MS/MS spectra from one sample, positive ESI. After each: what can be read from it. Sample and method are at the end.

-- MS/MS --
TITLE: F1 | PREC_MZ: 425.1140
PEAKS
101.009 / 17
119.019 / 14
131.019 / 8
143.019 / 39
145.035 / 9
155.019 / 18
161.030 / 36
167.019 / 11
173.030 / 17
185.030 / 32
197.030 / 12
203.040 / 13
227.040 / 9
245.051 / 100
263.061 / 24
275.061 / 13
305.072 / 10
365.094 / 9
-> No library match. No confident formula. Neutral losses: C6H10O5 to 263.061, C6H12O6 to 245.051, C12H20O10 to 101.009. Energy setting: 27.5.

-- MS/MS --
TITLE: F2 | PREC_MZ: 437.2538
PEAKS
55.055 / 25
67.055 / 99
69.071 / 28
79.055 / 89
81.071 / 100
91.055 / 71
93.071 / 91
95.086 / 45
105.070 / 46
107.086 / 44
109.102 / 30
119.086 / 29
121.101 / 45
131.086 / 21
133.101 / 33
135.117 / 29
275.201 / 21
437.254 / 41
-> Tentative composition C24H37O7+. Energy setting: 27.5.
Assigned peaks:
437.254: C24H37O7+ precursor
275.201: C18H27O2+ loss of C6H10O5
135.117: C10H15+
133.101: C10H13+
131.086: C10H11+
121.101: C9H13+
119.086: C9H11+
109.102: C8H13+
107.086: C8H11+
105.070: C8H9+
95.086: C7H11+
93.071: C7H9+
91.055: C7H7+
81.071: C6H9+
79.055: C6H7+
69.071: C5H9+
67.055: C5H7+
55.055: C4H7+

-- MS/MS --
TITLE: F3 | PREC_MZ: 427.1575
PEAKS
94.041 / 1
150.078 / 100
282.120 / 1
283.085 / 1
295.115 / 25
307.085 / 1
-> Tentatively CC(O)C(NC(=O)N(C)c1ncnc2c1ncn2C1OC(CO)C(O)C1O)C(=O)O (C16H22N6O8, [M+H]+). Likely class: Purine nucleosides. Energy setting: 27.5.
Possible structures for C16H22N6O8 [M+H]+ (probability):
CC(O)C(NC(=O)N(C)c1ncnc2c1ncn2C1OC(CO)C(O)C1O)C(=O)O (0.51)
other (0.49)
Assigned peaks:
295.115: C11H15N6O4+ loss of C5H8O4
150.078: C6H8N5+

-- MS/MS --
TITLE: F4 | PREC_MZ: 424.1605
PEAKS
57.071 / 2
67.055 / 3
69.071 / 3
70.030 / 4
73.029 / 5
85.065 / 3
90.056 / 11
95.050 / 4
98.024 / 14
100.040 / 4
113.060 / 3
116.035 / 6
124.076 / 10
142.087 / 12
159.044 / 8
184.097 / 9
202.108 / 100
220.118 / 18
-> Tentative composition C20H26NO9+. Energy setting: 27.5.
Assigned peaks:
220.118: C9H18NO5+
202.108: C9H16NO4+
184.097: C9H14NO3+
159.044: C10H7O2+
142.087: C7H12NO2+
124.076: C7H10NO+
116.035: C4H6NO3+
98.024: C4H4NO2+
95.050: C6H7O+
90.056: C3H8NO2+
73.029: C3H5O2+

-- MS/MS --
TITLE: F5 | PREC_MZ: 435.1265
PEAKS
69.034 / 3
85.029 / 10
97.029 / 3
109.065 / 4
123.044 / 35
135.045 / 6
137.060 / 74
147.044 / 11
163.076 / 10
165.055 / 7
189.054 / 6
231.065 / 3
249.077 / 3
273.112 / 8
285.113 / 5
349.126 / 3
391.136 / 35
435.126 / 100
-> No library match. Candidate ion formulas, none certain: C19H24NaO10+, score 0.52; C25H23O5S+, score 0.31. The first would be C19H24O10 as [M+Na]+. If C19H24NaO10+: assigned ions: 391.136 C18H24NaO8+, 349.126 C16H22NaO7+, 285.113 C17H17O4+, 273.112 C16H17O4+, 249.077 C13H13O5+, 231.065 C13H11O4+, 189.054 C11H9O3+, 165.055 C9H9O3+, 163.076 C10H11O2+, 147.044 C9H7O2+, 137.060 C8H9O2+, 135.045 C8H7O2+, 123.044 C7H7O2+, 109.065 C7H9O+, 97.029 C5H5O2+, 85.029 C4H5O2+, 69.034 C4H5O+. Neutral losses: CO2 to 391.136. Energy setting: 27.5.

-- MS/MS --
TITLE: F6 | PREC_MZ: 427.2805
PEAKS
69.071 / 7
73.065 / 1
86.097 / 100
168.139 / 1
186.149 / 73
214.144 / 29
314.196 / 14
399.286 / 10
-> Ion C22H39N2O6+, likely [M+H]+ of C22H38N2O6; structure open. Likely class: Peptidomimetics. Energy setting: 27.5.
Possible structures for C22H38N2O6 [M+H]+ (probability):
Angolide, CCC(C)C1N=C(O)C(C(C)C)OC(=O)C(C(C)CC)N=C(O)C(C(C)C)OC1=O (0.43)
CC(C)C1OC(=O)C(C(C)C)N(C)C(=O)C(C(C)C)OC(=O)C(C(C)C)N(C)C1=O (0.16)
other (0.41)
Assigned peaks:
399.286: C21H39N2O5+ loss of CO
314.196: C16H28NO5+ loss of C6H11NO
214.144: C11H20NO3+
186.149: C10H20NO2+
86.097: C5H12N+
69.071: C5H9+

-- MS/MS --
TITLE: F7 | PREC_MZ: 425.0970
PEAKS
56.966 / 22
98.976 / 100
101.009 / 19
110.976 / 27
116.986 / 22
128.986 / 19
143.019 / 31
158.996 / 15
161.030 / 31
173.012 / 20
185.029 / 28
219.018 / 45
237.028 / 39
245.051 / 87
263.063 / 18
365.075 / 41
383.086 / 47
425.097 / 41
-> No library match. No confident formula. Neutral losses: C2H2O to 383.086. Energy setting: 27.5.

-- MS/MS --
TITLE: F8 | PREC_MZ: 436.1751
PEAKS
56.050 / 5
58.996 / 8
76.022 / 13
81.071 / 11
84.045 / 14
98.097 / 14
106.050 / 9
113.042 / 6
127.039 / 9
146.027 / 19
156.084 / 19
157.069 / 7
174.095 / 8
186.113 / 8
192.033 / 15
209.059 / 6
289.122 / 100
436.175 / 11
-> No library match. Candidate ion formulas, none certain: C17H30N3O8S+, score 0.62. The first would be C17H29N3O8S as [M+H]+. If C17H30N3O8S+: fragment formulas: 289.122 C12H21N2O4S+, 192.033 C6H10NO4S+, 186.113 C9H16NO3+, 174.095 C8H16NOS+, 157.069 C8H13OS+, 156.084 C8H14NS+, 146.027 C5H8NO2S+, 127.039 C6H7O3+, 113.042 C6H9S+, 106.050 C3H8NO3+, 98.097 C6H12N+, 84.045 C4H6NO+, 81.071 C6H9+, 76.022 C2H6NS+, 58.996 C2H3S+, 56.050 C3H6N+. Energy setting: 27.5.

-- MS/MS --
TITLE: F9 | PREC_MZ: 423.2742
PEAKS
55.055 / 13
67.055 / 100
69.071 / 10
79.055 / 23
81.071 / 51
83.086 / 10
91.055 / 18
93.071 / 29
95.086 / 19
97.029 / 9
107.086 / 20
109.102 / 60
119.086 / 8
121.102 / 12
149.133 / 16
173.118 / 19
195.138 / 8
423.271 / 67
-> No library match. No confident formula. Fragments with one fitting formula: 173.118 C9H17O3+, 149.133 C11H17+, 121.102 C9H13+, 119.086 C9H11+, 109.102 C8H13+, 107.086 C8H11+, 97.029 C5H5O2+, 95.086 C7H11+, 93.071 C7H9+, 91.055 C7H7+, 83.086 C6H11+, 81.071 C6H9+. Often a marker: 91.055 (benzyl or tropylium); isomers are possible. Energy setting: 27.5.

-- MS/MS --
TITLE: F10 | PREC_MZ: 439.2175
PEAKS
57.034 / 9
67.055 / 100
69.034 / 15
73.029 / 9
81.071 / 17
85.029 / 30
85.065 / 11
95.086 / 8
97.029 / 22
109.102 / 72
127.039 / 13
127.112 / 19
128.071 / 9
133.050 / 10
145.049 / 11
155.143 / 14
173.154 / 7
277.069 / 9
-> Ion C19H35O11+, likely [M+H]+ of C19H34O11; structure open. Likely class: Fatty Acyls. Energy setting: 27.5.
Assigned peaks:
173.154: C10H21O2+
155.143: C10H19O+
145.049: C6H9O4+
133.050: C5H9O4+
127.112: C8H15O+
127.039: C6H7O3+
109.102: C8H13+
97.029: C5H5O2+
95.086: C7H11+
85.065: C5H9O+
85.029: C4H5O2+
81.071: C6H9+
73.029: C3H5O2+
69.034: C4H5O+
67.055: C5H7+
57.034: C3H5O+

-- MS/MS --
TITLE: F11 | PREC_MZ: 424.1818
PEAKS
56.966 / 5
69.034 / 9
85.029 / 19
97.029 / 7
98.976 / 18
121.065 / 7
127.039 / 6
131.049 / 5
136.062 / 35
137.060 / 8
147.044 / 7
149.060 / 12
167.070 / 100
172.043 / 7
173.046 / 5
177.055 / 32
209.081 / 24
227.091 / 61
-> [M+NH4]+ of C17H26O11; a weak lead is COc1cc(C(O)C(CO)OC2OC(CO)C(O)C(O)C2O)cc(OC)c1O or something close to it. Energy setting: 27.5.
Possible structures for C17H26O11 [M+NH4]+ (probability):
COc1cc(C(O)C(O)CO)cc(OC)c1OC1OC(CO)C(O)C(O)C1O (0.15)
COc1cc(C(O)C(CO)OC2OC(CO)C(O)C(O)C2O)cc(OC)c1O (0.13)
COc1cc(C(OC2OC(CO)C(O)C(O)C2O)C(O)CO)cc(OC)c1O (0.12)
COc1cc(C(O)C(O)COC2OC(CO)C(O)C(O)C2O)cc(OC)c1O (0.03)
other (0.57)
Assigned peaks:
227.091: C11H15O5+ loss of C6H15NO6
209.081: C11H13O4+
177.055: C10H9O3+
167.070: C9H11O3+
149.060: C9H9O2+
147.044: C9H7O2+
137.060: C8H9O2+
131.049: C9H7O+
127.039: C6H7O3+
121.065: C8H9O+
97.029: C5H5O2+
85.029: C4H5O2+
69.034: C4H5O+

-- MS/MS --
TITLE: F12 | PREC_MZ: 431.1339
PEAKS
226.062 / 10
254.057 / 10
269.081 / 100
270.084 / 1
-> [M+H]+ of C22H22O9; a weak lead is Ononin, COc1ccc(-c2coc3cc(OC4OC(CO)C(O)C(O)C4O)ccc3c2=O)cc1 or something close to it. Likely class: Isoflavonoids. Energy setting: 27.5.
Possible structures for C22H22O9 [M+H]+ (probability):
Ononin, COc1ccc(-c2coc3cc(OC4OC(CO)C(O)C(O)C4O)ccc3c2=O)cc1 (0.59)
other (0.41)
Assigned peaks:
269.081: C16H13O4+ loss of C6H10O5

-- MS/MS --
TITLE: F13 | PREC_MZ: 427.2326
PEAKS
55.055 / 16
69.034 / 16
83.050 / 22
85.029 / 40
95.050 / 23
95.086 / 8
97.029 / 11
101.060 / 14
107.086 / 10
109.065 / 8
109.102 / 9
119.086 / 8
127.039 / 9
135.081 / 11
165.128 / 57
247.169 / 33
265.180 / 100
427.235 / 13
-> Ion C22H35O8+, likely [M+H]+ of C22H34O8; structure open. Energy setting: 27.5.
Assigned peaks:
427.235: C22H35O8+ precursor
265.180: C16H25O3+ loss of C6H10O5
247.169: C16H23O2+ loss of C6H12O6
165.128: C11H17O+
135.081: C9H11O+
127.039: C6H7O3+
119.086: C9H11+
109.102: C8H13+
109.065: C7H9O+
107.086: C8H11+
101.060: C5H9O2+
97.029: C5H5O2+
95.086: C7H11+
95.050: C6H7O+
85.029: C4H5O2+
83.050: C5H7O+
69.034: C4H5O+
55.055: C4H7+

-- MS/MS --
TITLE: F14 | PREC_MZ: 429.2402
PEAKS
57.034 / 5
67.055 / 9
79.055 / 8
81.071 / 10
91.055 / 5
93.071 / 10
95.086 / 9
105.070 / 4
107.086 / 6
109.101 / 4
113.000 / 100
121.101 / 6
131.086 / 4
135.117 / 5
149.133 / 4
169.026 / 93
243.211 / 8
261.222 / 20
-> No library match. Candidate ion formulas, none certain: C22H38O6P+, score 0.64. The first would be C22H37O6P as [M+H]+. If C22H38O6P+: assigned ions: 261.222 C18H29O+, 243.211 C18H27+, 169.026 C4H10O5P+, 149.133 C11H17+, 135.117 C10H15+, 131.086 C10H11+, 121.101 C9H13+, 113.000 CH6O4P+, 109.101 C8H13+, 107.086 C8H11+, 95.086 C7H11+, 93.071 C7H9+, 91.055 C7H7+, 81.071 C6H9+, 79.055 C6H7+, 67.055 C5H7+, 57.034 C3H5O+. Energy setting: 27.5.

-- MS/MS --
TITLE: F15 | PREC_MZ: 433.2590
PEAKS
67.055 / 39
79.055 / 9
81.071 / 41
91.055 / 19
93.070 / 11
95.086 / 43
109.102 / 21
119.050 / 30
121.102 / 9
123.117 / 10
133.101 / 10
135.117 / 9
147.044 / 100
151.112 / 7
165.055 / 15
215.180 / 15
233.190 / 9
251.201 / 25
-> Ion C25H37O6+, likely [M+H]+ of C25H36O6; structure open. Energy setting: 27.5.
Assigned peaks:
251.201: C16H27O2+ loss of C9H10O4
233.190: C16H25O+
215.180: C16H23+
165.055: C9H9O3+
151.112: C10H15O+
147.044: C9H7O2+
135.117: C10H15+
133.101: C10H13+
123.117: C9H15+
121.102: C9H13+
119.050: C8H7O+
109.102: C8H13+
95.086: C7H11+
93.070: C7H9+
91.055: C7H7+
81.071: C6H9+
79.055: C6H7+
67.055: C5H7+

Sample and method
Study organism: Robinia pseudoacacia
Acquired on: Q Exactive
Data set: Reference metabolome of Robinia pseudoacacia, several tissues, redundant spectra removed
